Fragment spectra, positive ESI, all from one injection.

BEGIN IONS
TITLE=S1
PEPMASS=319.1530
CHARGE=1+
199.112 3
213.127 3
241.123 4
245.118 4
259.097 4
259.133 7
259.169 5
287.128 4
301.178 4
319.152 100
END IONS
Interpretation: Mass differences fit CH4O to 287.128, C2H4O2 to 259.133. It comes off at 10.9 min.

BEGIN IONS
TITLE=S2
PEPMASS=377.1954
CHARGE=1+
157.101 9 C12H13+
197.096 8 C14H13O+
229.122 8 C15H17O2+
257.117 11 C16H17O3+
285.148 9
317.138 13
317.155 11
345.130 9
345.168 9
377.195 100 precursor
END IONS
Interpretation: C21H29O6+; most likely C21H28O6 as [M+H]+. No structure assigned. It comes off at 10.6 min.

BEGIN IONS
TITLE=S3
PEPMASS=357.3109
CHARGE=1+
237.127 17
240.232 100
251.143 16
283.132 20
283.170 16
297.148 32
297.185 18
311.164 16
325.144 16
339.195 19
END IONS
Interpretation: C20H41N2O3+; most likely C20H40N2O3 as [M+H]+. No structure assigned. It comes off at 10.8 min.

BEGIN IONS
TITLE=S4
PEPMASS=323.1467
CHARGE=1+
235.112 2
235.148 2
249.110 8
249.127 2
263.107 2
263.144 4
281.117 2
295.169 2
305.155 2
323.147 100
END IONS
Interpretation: Reads as metal adduct ion. It comes off at 10.6 min.

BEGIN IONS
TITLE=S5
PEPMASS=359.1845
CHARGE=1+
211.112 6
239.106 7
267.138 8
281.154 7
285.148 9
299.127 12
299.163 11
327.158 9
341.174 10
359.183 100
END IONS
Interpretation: Mass differences fit C2H4O2 to 299.163. It comes off at 10.8 min.

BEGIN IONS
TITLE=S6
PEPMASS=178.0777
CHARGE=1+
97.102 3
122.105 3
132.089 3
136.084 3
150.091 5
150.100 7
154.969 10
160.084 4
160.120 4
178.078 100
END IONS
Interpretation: Unassigned. It comes off at 10.6 min.

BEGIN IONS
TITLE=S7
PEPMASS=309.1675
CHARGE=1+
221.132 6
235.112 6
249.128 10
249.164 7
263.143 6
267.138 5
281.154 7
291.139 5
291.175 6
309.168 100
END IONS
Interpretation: Reads as calcium adduct ion (CaC15H29N2S+). It comes off at 10.8 min.

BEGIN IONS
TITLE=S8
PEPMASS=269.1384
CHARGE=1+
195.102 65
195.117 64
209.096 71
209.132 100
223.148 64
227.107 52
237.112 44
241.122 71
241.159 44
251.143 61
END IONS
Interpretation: Mass differences fit CH4O to 237.112. It comes off at 10.6 min.

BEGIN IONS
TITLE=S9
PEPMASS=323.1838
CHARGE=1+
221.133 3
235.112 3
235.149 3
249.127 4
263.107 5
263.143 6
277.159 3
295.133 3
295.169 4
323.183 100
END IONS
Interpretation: Reads as calcium adduct ion (CaC16H31N2S+). It comes off at 10.8 min.

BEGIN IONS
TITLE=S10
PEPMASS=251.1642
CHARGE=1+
173.133 9 C13H17+
191.143 17 C13H19O+
195.117 11
209.133 11
219.138 14 C14H19O2+
223.112 14
223.148 10
233.154 9 C15H21O2+
236.120 9
251.165 100 precursor
END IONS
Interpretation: C15H23O3+; most likely C15H22O3 as [M+H]+. No structure assigned. It comes off at 10.9 min.

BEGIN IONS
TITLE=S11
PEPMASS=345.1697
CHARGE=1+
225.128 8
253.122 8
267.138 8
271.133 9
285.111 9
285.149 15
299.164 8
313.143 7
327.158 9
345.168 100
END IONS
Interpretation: Mass differences fit CH2O2 to 299.164, C2H4O2 to 285.149. It comes off at 10.6 min.

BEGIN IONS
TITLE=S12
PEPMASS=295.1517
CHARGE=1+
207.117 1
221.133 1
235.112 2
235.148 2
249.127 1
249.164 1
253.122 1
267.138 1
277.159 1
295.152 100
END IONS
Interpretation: Reads as calcium adduct ion (CaC14H27N2S+). It comes off at 10.6 min.

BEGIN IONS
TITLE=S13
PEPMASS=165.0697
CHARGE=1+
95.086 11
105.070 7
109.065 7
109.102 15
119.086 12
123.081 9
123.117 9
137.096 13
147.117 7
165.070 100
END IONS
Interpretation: Unassigned. It comes off at 10.8 min.

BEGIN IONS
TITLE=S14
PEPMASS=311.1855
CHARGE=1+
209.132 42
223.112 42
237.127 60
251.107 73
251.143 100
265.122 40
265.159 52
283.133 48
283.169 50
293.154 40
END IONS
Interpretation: Best ion formula, uncertain: C17H27O5+. The call may need more than this one scan. It comes off at 10.7 min.

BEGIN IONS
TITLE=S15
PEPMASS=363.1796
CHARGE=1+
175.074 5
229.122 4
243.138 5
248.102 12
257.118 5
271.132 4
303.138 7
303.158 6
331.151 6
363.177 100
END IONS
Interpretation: Unknown. It comes off at 10.8 min.

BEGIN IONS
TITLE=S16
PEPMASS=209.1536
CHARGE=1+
121.101 1 C9H13+
135.081 1 C9H11O+
149.096 3 C10H13O+
153.091 1 C9H13O2+
166.078 1
179.086 1
181.101 3
193.122 2 C12H17O2+
194.109 2
209.154 100 precursor
END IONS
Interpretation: Best ion formula, uncertain: C13H21O2+. It comes off at 10.6 min.

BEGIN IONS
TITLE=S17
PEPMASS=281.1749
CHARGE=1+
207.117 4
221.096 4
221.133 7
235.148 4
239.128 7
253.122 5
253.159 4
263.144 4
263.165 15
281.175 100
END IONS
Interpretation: Composition C16H25O4+; not identified further. It comes off at 10.9 min.

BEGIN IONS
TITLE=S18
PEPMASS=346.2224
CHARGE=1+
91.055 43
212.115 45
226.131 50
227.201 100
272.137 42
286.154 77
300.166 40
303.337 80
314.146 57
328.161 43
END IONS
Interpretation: Best ion formula, uncertain: C17H32NO6+. The call may need more than this one scan. It comes off at 10.7 min.

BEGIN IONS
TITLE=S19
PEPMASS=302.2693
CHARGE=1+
57.071 1
71.086 1
102.055 11 C4H8NO2+
116.071 30 C5H10NO2+
120.066 1
224.237 2 C15H30N+
256.264 1
266.248 1
284.258 3 C17H34NO2+
302.269 100 precursor
END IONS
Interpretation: [M+H]+ of C17H35NO3; probably CCCCCCCCCCCCCNC(C(=O)O)C(C)O or a near isomer. It comes off at 10.9 min.
Structure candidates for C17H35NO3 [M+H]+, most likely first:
0.73 CCCCCCCCCCCCCNC(C(=O)O)C(C)O
0.27 something else

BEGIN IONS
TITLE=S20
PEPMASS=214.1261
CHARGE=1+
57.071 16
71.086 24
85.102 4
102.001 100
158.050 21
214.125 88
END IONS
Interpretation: Tentative formulas, best first: C11H20NOS+ (58% of fragment height). Under C11H20NOS+: fragments: 102.001 C3H4NOS+, 85.102 C6H13+, 71.086 C5H11+, 57.071 C4H9+. It comes off at 10.9 min.

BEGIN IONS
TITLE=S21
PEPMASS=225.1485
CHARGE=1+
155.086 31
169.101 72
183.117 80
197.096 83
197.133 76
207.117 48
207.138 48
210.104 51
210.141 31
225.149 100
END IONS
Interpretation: C13H21O3+; most likely C13H20O3 as [M+H]+. No structure assigned. It comes off at 10.8 min.

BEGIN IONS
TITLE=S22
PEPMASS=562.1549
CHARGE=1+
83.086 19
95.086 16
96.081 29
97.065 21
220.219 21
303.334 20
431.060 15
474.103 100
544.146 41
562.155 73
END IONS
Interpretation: Mass differences fit H2O to 544.146. Fragments with one fitting formula: 97.065 C6H9O+, 96.081 C6H10N+, 95.086 C7H11+, 83.086 C6H11+. Tentative formulas, best first: C19H33NO16P+ (95% of fragment height); C24H29NNaO13+ (95% of fragment height). It comes off at 10.8 min.

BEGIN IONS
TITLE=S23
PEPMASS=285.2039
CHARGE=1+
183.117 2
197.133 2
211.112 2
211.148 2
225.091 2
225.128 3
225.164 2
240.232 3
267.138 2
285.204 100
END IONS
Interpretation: Unassigned. It comes off at 11.0 min.

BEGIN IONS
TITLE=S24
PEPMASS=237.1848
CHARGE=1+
137.096 23 C9H13O+
151.112 23 C10H15O+
177.127 25 C12H17O+
177.164 23 C13H21+
179.143 24 C12H19O+
195.117 29
209.096 24
209.133 31
219.174 30 C15H23O+
237.185 100 precursor
END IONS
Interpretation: C15H25O2+; most likely C15H24O2 as [M+H]+. No structure assigned. It comes off at 10.8 min.

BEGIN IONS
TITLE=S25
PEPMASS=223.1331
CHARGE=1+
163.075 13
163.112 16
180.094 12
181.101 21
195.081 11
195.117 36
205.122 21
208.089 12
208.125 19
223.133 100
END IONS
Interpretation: C13H19O3+; most likely C13H18O3 as [M+H]+. No structure assigned. It comes off at 11.0 min.

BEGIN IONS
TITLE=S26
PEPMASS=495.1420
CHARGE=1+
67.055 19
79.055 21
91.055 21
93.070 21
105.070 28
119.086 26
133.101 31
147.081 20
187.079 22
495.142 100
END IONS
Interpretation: Fragments with one fitting formula: 133.101 C10H13+, 119.086 C9H11+, 105.070 C8H9+, 93.070 C7H9+, 91.055 C7H7+, 79.055 C6H7+, 67.055 C5H7+. Possible markers: 91.055 (benzyl or tropylium). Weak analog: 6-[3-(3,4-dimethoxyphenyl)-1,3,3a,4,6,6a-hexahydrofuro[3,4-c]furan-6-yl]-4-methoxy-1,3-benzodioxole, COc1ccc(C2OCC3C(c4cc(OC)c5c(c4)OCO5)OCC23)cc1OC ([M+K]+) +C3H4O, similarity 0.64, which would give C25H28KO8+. It comes off at 10.8 min.

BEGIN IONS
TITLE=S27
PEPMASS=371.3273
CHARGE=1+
219.050 4
268.264 100 C17H34NO+
303.345 4
END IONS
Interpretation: Best ion formula, uncertain: C21H43N2O3+. A better scan would help confirm this. It comes off at 11.0 min.

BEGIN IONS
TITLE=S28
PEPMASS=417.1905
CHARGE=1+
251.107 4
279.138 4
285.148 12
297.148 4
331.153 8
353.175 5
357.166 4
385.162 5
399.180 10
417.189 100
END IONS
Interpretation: Mass differences fit H2O to 399.180, CH2O2 + H2O to 353.175, C5H8O4 to 285.148. It comes off at 10.8 min.

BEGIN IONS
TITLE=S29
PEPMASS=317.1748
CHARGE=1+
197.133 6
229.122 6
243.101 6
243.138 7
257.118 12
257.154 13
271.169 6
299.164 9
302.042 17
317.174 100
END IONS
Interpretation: Mass differences fit CH2O2 to 271.169, C2H4O2 to 257.154. It comes off at 10.6 min.

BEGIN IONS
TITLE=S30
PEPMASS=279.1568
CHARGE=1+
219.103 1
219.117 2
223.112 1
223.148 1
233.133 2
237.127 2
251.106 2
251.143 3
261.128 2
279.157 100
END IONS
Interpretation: No annotation. It comes off at 10.8 min.

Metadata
Listed for the study as a whole: Synechococcus, environmental samples
Acquired on: Orbitrap QExactive HF
Preparation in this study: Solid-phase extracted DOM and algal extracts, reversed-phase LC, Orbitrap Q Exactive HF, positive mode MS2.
Material: marine DOM
Data set: DOM Interlab-LCMS 2021 - lab15
